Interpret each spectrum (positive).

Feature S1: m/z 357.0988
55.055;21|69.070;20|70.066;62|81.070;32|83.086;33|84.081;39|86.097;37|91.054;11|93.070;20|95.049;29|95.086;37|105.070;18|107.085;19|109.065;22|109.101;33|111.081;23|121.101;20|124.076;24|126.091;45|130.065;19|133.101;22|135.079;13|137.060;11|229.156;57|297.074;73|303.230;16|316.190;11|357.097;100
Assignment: Fragments with one fitting formula: 133.101 C10H13+, 130.065 C9H8N+, 109.101 C8H13+, 107.085 C8H11+, 105.070 C8H9+, 95.086 C7H11+, 93.070 C7H9+, 91.054 C7H7+, 86.097 C5H12N+, 84.081 C5H10N+, 83.086 C6H11+, 81.070 C6H9+, 70.066 C4H8N+, 69.070 C5H9+, 55.055 C4H7+. Observed at 2.9 min.

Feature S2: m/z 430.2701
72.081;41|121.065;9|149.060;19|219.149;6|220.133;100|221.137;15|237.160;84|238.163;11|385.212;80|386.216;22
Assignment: Precursor loses C2H7N to 385.212. Fragments with one fitting formula: 72.081 C4H10N+. Candidate ion formulas, none certain: C24H36N3O4+ (86% of fragment height). Observed at 3.0 min.

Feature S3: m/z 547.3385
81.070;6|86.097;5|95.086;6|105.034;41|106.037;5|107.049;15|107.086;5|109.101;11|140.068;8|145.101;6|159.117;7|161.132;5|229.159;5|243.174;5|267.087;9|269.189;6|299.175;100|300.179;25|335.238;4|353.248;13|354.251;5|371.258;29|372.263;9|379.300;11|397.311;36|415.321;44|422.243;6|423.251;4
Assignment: Fragments with one fitting formula: 161.132 C12H17+, 159.117 C12H15+, 145.101 C11H13+, 109.101 C8H13+, 107.086 C8H11+, 95.086 C7H11+, 86.097 C5H12N+, 81.070 C6H9+. Candidate ion formulas, none certain: C30H47N2O7+ (97% of fragment height). Observed at 3.6 min.

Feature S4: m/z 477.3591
67.055;34 = C5H7+|81.070;91 = C6H9+|93.070;34 = C7H9+|95.086;100 = C7H11+|105.070;40 = C8H9+|107.086;80 = C8H11+|109.101;91 = C8H13+|119.086;68 = C9H11+|121.101;70|131.085;32 = C10H11+|133.101;71 = C10H13+|135.117;51 = C10H15+|145.101;64 = C11H13+|147.117;64 = C11H15+|149.096;46 = C10H13O+|149.133;56 = C11H17+|159.117;100 = C12H15+|161.133;57 = C12H17+|163.148;47 = C12H19+|173.133;85 = C13H17+|174.135;34|175.148;65 = C13H19+|187.148;47 = C14H19+|188.151;37|199.148;43 = C15H19+|201.163;43 = C15H21+|279.113;40|297.121;73
Assignment: Tentative composition C29H49O5+. This scan alone may not settle the call. Estimated probability 0.62. Observed at 4.3 min.

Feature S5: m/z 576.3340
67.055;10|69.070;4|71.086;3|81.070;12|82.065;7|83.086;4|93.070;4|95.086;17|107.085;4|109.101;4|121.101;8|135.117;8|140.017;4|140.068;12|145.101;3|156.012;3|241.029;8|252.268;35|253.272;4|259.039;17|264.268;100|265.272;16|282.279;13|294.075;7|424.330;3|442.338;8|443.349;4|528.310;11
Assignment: Fragments with one fitting formula: 135.117 C10H15+, 95.086 C7H11+, 82.065 C5H8N+, 81.070 C6H9+, 67.055 C5H7+. Observed at 4.8 min.

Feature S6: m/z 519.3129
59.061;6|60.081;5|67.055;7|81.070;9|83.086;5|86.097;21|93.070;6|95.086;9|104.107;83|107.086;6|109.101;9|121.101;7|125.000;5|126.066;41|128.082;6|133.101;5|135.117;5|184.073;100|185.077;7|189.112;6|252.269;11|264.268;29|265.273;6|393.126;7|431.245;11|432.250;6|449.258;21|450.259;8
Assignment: Fragments with one fitting formula: 135.117 C10H15+, 109.101 C8H13+, 107.086 C8H11+, 104.107 C5H14NO+, 95.086 C7H11+, 93.070 C7H9+, 86.097 C5H12N+, 83.086 C6H11+, 81.070 C6H9+, 67.055 C5H7+, 59.061 C2H7N2+. Observed at 4.9 min.

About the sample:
Organism: Mus musculus
Instrument: Q Exactive
Study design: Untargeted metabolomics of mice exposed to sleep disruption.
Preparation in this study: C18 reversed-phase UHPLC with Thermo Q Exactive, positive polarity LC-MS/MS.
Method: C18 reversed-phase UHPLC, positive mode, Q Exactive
Treatment: sleep disruption (group not specified)
Strain: C57BL/6N
Dataset: ONR MouseStudy
